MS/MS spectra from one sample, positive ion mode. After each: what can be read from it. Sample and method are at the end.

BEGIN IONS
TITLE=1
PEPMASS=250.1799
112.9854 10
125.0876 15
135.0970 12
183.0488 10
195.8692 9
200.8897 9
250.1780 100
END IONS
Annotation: Tentative composition C15H24NO2+. Eluted at 3.0 min.

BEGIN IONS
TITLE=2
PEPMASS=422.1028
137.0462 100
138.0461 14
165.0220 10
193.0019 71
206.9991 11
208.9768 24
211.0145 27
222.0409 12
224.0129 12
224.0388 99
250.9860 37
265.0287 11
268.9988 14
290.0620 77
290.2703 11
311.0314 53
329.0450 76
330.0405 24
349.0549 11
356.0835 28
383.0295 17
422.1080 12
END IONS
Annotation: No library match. No formula scored well. Mass differences fit C5H8O4 to 290.0620. Eluted at 1.1 min.

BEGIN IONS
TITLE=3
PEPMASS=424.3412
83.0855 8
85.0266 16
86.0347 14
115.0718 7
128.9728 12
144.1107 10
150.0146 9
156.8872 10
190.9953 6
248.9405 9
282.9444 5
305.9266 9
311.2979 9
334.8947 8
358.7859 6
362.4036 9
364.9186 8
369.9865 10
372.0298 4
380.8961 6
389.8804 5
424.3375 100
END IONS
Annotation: Composition C25H46NO4+; not identified further. This scan alone may not settle the call. Eluted at 4.4 min.

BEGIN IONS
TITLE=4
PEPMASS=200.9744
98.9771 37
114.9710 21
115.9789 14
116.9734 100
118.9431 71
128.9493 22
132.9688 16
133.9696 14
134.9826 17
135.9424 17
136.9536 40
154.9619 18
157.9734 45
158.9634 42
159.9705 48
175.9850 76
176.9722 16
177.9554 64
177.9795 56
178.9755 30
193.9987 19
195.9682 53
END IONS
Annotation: Reads as inorganic or metal-containing ion. This scan alone may not settle the call. Eluted at 15.0 min.

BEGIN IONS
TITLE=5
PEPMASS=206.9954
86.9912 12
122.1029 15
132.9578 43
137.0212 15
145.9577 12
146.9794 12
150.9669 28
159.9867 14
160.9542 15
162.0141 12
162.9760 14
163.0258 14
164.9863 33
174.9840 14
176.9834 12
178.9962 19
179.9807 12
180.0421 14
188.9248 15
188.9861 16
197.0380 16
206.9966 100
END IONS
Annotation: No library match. No formula scored well. Mass differences fit CH2O to 176.9834, C2H6O to 160.9542. Eluted at 0.8 min.

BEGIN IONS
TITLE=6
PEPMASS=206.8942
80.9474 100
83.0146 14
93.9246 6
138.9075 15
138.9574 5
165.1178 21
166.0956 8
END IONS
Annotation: Reads as inorganic or metal-containing ion. This scan alone may not settle the call. Eluted at 13.0 min.

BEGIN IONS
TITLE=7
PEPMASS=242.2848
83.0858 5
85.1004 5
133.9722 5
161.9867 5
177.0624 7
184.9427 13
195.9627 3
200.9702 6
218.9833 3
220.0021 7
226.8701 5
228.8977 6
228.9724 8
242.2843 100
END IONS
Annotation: Tentative composition C16H36N+. This scan alone may not settle the call. Eluted at 4.5 min.

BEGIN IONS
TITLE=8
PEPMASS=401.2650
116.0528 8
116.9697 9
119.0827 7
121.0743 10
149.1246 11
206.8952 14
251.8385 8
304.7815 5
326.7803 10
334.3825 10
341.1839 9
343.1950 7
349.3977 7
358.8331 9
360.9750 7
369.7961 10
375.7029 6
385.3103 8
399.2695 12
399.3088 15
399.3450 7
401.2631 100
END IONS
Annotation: Tentative composition C23H38NaO4+. Another ion of the same compound would help confirm this. Eluted at 6.2 min.

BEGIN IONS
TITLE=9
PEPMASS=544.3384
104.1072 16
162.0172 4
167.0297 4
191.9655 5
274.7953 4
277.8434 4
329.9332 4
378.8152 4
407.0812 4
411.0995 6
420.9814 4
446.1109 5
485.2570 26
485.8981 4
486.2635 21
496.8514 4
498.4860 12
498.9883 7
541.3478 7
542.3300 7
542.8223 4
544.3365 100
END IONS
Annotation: Composition C26H52NNaO7P+; not identified further. This scan alone may not settle the call. Eluted at 4.6 min.

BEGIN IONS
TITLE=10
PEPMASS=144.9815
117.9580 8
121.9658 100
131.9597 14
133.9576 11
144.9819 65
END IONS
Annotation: Reads as inorganic or metal-containing ion. Eluted at 6.9 min.

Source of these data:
Species: Mus musculus
Mass spectrometer: maXis
Sample metadata: health: autism spectrum disorder model
Dataset: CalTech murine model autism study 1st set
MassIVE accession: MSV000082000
